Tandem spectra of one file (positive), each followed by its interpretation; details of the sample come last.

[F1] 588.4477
213.075 100 "C10H13O5+", 313.179 75 "C20H25O3+", 269.137 55 "C14H21O5+", 253.070 50 "C12H13O6+", 399.272 28 "C22H39O6+", 309.132 22 "C16H21O6+", 181.050 13 "C9H9O4+", 214.079 12, 229.073 12, 295.168 12 "C20H23O2+", 211.060 11 "C10H11O5+", 267.173 10 "C19H23O+", 383.207 9, 270.141 9, 285.133 9 "C14H21O6+", 314.182 9, 397.256 9, 400.275 8
ID: Tentative composition C32H62NO8+. This scan alone may not settle the call. RT 853 s.
Possible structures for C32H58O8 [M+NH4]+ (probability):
- tris(2-ethylhexyl) 2-acetyloxypropane-1,2,3-tricarboxylate, CCCCC(CC)COC(=O)CC(CC(=O)OCC(CC)CCCC)(OC(C)=O)C(=O)OCC(CC)CCCC, p=16%
- other, p=84%

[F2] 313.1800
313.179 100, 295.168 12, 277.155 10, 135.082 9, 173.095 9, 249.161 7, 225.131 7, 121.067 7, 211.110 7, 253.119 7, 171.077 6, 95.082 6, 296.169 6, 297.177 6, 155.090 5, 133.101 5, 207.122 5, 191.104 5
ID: Ion C20H25O3+, likely [M+H]+ of C20H24O3; structure open. RT 879 s.

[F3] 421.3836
421.380 100 "C31H49+ precursor", 203.178 17 "C15H23+", 149.131 14 "C11H17+", 177.163 12 "C13H21+", 297.255 12 "C22H33+", 163.147 11 "C12H19+", 149.021 11, 161.132 10 "C12H17+", 231.211 10 "C17H27+", 217.195 10 "C16H25+", 245.227 10 "C18H29+", 123.115 10 "C9H15+", 189.163 10 "C14H21+", 109.100 9 "C8H13+", 121.099 8 "C9H13+", 187.147 8 "C14H19+", 337.286 8 "C25H37+ loss of C6H12", 135.116 7 "C10H15+"
ID: Tentative composition C31H49+. RT 850 s.

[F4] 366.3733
366.373 100 "C24H48NO+ precursor", 349.346 38 "C24H45O+ loss of NH3", 331.339 16 "C24H43+ loss of H2O + NH3", 111.118 11 "C8H15+", 97.098 11, 83.086 9 "C6H11+", 95.085 8 "C7H11+", 350.349 8, 135.117 8 "C10H15+", 153.124 7, 184.172 6, 139.114 6, 109.099 6 "C8H13+", 111.078 6, 81.067 6, 156.141 5, 121.101 5 "C9H13+", 226.220 5
ID: Probably FA 24:1 amide, C24H47NO, as [M+H]+. RT 870 s.

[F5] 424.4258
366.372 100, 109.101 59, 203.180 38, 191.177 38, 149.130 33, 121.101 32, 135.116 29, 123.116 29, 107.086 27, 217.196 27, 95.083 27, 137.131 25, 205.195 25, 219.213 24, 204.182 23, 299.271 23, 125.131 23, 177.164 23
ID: Candidate ion formulas, none certain: C26H54N3O+ (77% of fragment height). Small ions: 125.131 C9H17+. RT 873 s.

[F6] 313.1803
313.178 100 "C20H25O3+ precursor", 295.168 14 "C20H23O2+ loss of H2O", 267.173 9 "C19H23O+ loss of CH2O2", 225.127 8 "C16H17O+ loss of C4H8O2", 253.125 5 "C17H17O2+ loss of C3H8O", 123.078 5 "C8H11O+", 249.164 4 "C19H21+ loss of CH2O2 + H2O", 207.119 3, 239.177 3 "C18H23+ loss of C2H2O3", 217.122 3 "C14H17O2+ loss of C6H8O", 191.104 3 "C12H15O2+", 296.171 3, 107.090 3, 199.110 3 "C14H15O+", 211.111 3 "C15H15O+", 239.107 3 "C16H15O2+ loss of C4H10O", 171.081 3 "C12H11O+", 185.096 2 "C13H13O+"
ID: Composition C20H25O3+; not identified further. This scan alone may not settle the call. RT 860 s.

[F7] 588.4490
213.076 100 "C10H13O5+", 313.179 78 "C20H25O3+", 269.137 60 "C14H21O5+", 399.272 40 "C22H39O6+", 253.069 18 "C12H13O6+", 295.169 13 "C20H23O2+", 214.081 11, 309.133 11 "C16H21O6+", 400.274 10, 270.140 8, 314.183 8, 139.075 6 "C8H11O2+", 181.051 5 "C9H9O4+", 287.148 5 "C14H23O6+", 211.059 5 "C10H11O5+", 383.206 5, 229.069 5 "C10H13O6+", 254.075 4
ID: Tentative composition C32H62NO8+. This scan alone may not settle the call. RT 852 s.
Possible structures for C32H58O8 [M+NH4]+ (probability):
- tris(2-ethylhexyl) 2-acetyloxypropane-1,2,3-tricarboxylate, CCCCC(CC)COC(=O)CC(CC(=O)OCC(CC)CCCC)(OC(C)=O)C(=O)OCC(CC)CCCC, p=18%
- other, p=82%

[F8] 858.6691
678.600 100 "C42H80NO5+", 679.601 52 "C46H79O3+", 660.589 16 "C42H78NO4+", 696.611 13 "C42H82NO6+", 840.655 11 "C48H90NO10+ loss of H2O", 680.606 9, 661.591 8, 841.647 7 "C48H89O11+ loss of NH3", 697.618 4, 381.333 3, 858.672 3 "C48H92NO11+ precursor", 378.186 3, 822.651 1, 842.658 1, 494.267 1, 280.262 1, 243.208 1, 434.255 1
ID: Probably HexCer 42:2;O5, C48H91NO11, as [M+H]+. RT 871 s.

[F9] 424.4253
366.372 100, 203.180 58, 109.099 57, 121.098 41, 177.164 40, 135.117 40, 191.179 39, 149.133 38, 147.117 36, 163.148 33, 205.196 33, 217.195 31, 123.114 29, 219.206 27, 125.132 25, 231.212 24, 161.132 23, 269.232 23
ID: Candidate ion formulas, none certain: C26H54N3O+ (78% of fragment height). Small ions: 149.133 C11H17+, 135.117 C10H15+, 125.132 C9H17+. RT 872 s.

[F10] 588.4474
213.076 100 "C10H13O5+", 399.271 20 "C22H39O6+", 253.070 19 "C12H13O6+", 269.138 15 "C14H21O5+", 285.132 13 "C14H21O6+", 214.078 12, 309.131 11 "C16H21O6+", 455.334 11 "C26H47O6+", 193.049 8 "C10H9O4+", 325.197 8, 211.061 8 "C10H11O5+", 313.177 7 "C20H25O3+", 383.203 6, 181.049 5 "C9H9O4+", 400.275 5, 287.146 5 "C14H23O6+", 254.076 5, 139.076 4 "C8H11O2+"
ID: Tentative composition C32H62NO8+. This scan alone may not settle the call. RT 859 s.
Possible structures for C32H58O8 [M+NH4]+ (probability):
- tris(2-ethylhexyl) 2-acetyloxypropane-1,2,3-tricarboxylate, CCCCC(CC)COC(=O)CC(CC(=O)OCC(CC)CCCC)(OC(C)=O)C(=O)OCC(CC)CCCC, p=18%
- other, p=82%

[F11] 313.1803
313.181 100 "C20H25O3+ precursor", 295.170 33 "C20H23O2+ loss of H2O", 227.143 13 "C16H19O+ loss of C4H6O2", 135.082 12 "C9H11O+", 267.174 12 "C19H23O+ loss of CH2O2", 123.081 12 "C8H11O+", 171.083 10, 161.097 9 "C11H13O+", 163.108 8, 149.064 7, 183.122 7, 93.068 7 "C7H9+", 135.118 7, 123.045 7 "C7H7O2+", 169.099 7, 296.180 6, 203.110 6, 225.126 6 "C16H17O+ loss of C4H8O2"
ID: Ion C20H25O3+, likely [M+H]+ of C20H24O3; structure open. RT 881 s.

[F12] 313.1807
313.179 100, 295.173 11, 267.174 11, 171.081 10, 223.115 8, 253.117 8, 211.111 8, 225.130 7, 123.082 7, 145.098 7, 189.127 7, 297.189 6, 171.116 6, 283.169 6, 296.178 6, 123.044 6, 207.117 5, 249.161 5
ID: Tentative composition C20H25O3+. RT 880 s.

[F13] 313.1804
313.179 100 "C20H25O3+ precursor", 295.168 15 "C20H23O2+ loss of H2O", 207.115 9 "C16H15+", 267.172 8 "C19H23O+ loss of CH2O2", 225.128 7 "C16H17O+ loss of C4H8O2", 123.079 6 "C8H11O+", 211.112 5 "C15H15O+", 197.135 5, 277.157 4 "C20H21O+ loss of 2 H2O", 121.063 4 "C8H9O+", 285.183 4 "C19H25O2+ loss of CO", 249.161 4 "C19H21+ loss of CH2O2 + H2O", 171.080 4 "C12H11O+", 191.106 4 "C12H15O2+", 253.126 4, 296.173 3, 163.116 3, 213.127 3 "C15H17O+"
ID: Composition C20H25O3+; not identified further. This scan alone may not settle the call. RT 865 s.

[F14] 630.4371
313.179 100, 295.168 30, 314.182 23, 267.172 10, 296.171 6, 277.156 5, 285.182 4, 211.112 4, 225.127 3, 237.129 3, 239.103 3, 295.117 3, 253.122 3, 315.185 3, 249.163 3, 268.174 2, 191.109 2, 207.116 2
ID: Candidate ion formulas, none certain: C32H65NNaO7S+ (100% of fragment height). RT 860 s.

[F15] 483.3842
423.359 100 "C30H47O+ loss of C2H4O2", 483.381 96 "C32H51O3+ precursor", 425.373 46 "C30H49O+ loss of C2H2O2", 424.361 39, 424.333 39, 407.363 27 "C30H47+ loss of C2H4O3", 191.178 18 "C14H23+", 203.179 15 "C15H23+", 149.132 14 "C11H17+", 135.116 13 "C10H15+", 109.101 13 "C8H13+", 217.196 13 "C16H25+", 205.197 12 "C15H25+", 467.386 11, 121.100 10 "C9H13+", 189.161 10 "C14H21+", 405.351 9 "C30H45+ loss of C2H6O3", 219.213 9
ID: Ion C32H51O3+, likely [M+H]+ of C32H50O3; structure open. RT 861 s.

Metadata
Source: Euphorbia weberbaueri
MS platform: Maxis II q-TOF
Study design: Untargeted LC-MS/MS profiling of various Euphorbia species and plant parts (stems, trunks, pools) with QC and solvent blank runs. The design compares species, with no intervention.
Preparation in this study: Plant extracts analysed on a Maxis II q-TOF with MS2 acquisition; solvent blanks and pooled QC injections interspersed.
Title: Various plant parts
